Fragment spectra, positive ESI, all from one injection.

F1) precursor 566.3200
146.982:59[C2H5NaO4P+] 361.274:17[C23H37O3+] 383.255:27 507.248:100[C25H41NaO7P+] 566.322:20[C28H50NNaO7P+ precursor]
-> Likely the lipid LPC 20:4 (C28H50NO7P, [M+Na]+). Estimated probability 0.89. Eluted at 6.5 min.

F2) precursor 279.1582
95.085:3 109.101:2 123.117:2 149.023:100[C8H5O3+]
-> Tentatively Dibutyl phthalate, CCCCOC(=O)c1ccccc1C(=O)OCCCC or a related isomer (C16H22O4, [M+H]+). Likely class: Benzene and substituted derivatives. Estimated probability 0.52. Eluted at 6.6 min.
Candidates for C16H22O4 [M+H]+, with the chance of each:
- Dibutyl phthalate, CCCCOC(=O)c1ccccc1C(=O)OCCCC (0.52)
- Diisobutyl phthalate, CC(C)COC(=O)c1ccccc1C(=O)OCC(C)C (0.07)
- MEHP, CCCCC(CC)COC(=O)c1ccccc1C(=O)O (0.05)
- none of these (0.36)

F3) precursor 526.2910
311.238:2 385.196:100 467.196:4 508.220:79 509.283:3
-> Tentative composition C27H45NO7P+. This scan alone may not settle the call. Much of the strong signal is not assigned to this ion. Eluted at 6.6 min.

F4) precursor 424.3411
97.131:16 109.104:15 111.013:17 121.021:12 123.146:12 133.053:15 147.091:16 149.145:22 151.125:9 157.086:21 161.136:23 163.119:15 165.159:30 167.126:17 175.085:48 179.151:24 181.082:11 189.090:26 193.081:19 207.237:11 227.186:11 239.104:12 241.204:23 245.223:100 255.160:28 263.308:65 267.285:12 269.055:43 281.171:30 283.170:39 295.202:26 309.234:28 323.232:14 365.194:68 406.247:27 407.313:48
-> Tentative composition C25H46NO4+. Eluted at 6.7 min.

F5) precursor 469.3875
95.086:8[C7H11+] 97.101:10[C7H13+] 109.101:7[C8H13+] 111.117:6[C8H15+] 119.086:4 121.101:5[C9H13+] 123.117:5[C9H15+] 125.096:4 133.101:9[C10H13+] 135.117:6[C10H15+] 137.096:4 139.112:4 147.117:5[C11H15+] 149.132:7[C11H17+] 151.112:4 153.127:7[C10H17O+] 161.132:5[C12H17+] 163.148:5[C12H19+] 165.127:4[C11H17O+] 167.143:6[C11H19O+] 169.122:5[C10H17O2+] 175.148:5[C13H19+] 181.159:3 189.164:3 245.226:6[C18H29+] 246.158:7 263.236:8[C18H31O+] 291.232:29 303.267:4 307.260:4 349.346:5[C24H45O+] 387.361:3 397.347:17[C28H45O+] 405.370:6 415.357:100[C28H47O2+] 433.367:26[C28H49O3+]
-> C28H53O5+; most likely C28H52O5 as [M+H]+. No structure assigned. Estimated probability 0.70. Eluted at 6.7 min.

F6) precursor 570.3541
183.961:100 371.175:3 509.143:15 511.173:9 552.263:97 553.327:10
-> Tentative composition C30H53NO7P+. This scan alone may not settle the call. Much of the strong signal is not assigned to this ion. Eluted at 6.8 min.

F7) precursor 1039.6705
104.107:55[C5H14NO+] 125.000:3 184.073:98[C5H15NO4P+] 258.110:3 337.274:3 502.329:18 520.340:100
-> Tentative composition C52H101N2O14P2+. Likely class: Glycerophospholipids. Estimated probability 0.84. Eluted at 6.9 min.

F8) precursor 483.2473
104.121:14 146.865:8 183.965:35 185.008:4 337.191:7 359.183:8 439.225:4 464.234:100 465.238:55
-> Tentative composition C23H41NaO7P+. This ion alone may not settle the call. Eluted at 6.9 min.

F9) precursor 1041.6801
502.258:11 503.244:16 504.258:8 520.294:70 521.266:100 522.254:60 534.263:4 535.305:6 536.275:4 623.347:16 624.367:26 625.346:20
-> Tentative composition C52H101N2O14P2+. The selected precursor is its M+2 isotope peak. Eluted at 6.9 min.

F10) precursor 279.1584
95.085:3 109.101:3 149.023:100[C8H5O3+] 240.100:4
-> Tentatively Dibutyl phthalate, CCCCOC(=O)c1ccccc1C(=O)OCCCC or a related isomer (C16H22O4, [M+H]+). Likely class: Benzene and substituted derivatives. Estimated probability 0.52. Eluted at 6.9 min.
Candidates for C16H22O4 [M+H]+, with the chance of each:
- Dibutyl phthalate, CCCCOC(=O)c1ccccc1C(=O)OCCCC (0.52)
- Diisobutyl phthalate, CC(C)COC(=O)c1ccccc1C(=O)OCC(C)C (0.07)
- MEHP, CCCCC(CC)COC(=O)c1ccccc1C(=O)O (0.05)
- none of these (0.36)

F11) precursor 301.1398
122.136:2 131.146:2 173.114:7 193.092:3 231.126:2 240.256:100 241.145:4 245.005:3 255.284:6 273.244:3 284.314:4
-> Composition C16H22NaO4+; not identified further. This ion alone may not settle the call. Eluted at 6.9 min.

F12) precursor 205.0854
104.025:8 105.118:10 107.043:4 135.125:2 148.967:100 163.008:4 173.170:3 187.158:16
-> Composition C12H13O3+; not identified further. This scan alone may not settle the call. Much of the strong signal is not assigned to this ion. Eluted at 7.0 min.

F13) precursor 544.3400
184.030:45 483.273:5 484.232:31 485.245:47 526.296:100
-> Composition C28H51NO7P+; not identified further. This scan alone may not settle the call. Much of the strong signal is not assigned to this ion. Eluted at 7.0 min.

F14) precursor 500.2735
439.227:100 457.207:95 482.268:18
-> Composition C23H44NNaO7P+; not identified further. This scan alone may not settle the call. Much of the strong signal is not assigned to this ion. Eluted at 7.0 min.

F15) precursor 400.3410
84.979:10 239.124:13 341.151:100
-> Composition C23H46NO4+; not identified further. This scan alone may not settle the call. Much of the strong signal is not assigned to this ion. Eluted at 7.3 min.

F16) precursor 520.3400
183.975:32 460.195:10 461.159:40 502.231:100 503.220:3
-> Composition C26H51NO7P+; not identified further. This scan alone may not settle the call. Much of the strong signal is not assigned to this ion. Eluted at 7.3 min.

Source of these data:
Species: Homo sapiens
Instrument: LTQ Velos ETD
Material: blood plasma
Clinical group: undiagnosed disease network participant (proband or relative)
Method: LC-MS/MS lipidomics, positive mode
Dataset: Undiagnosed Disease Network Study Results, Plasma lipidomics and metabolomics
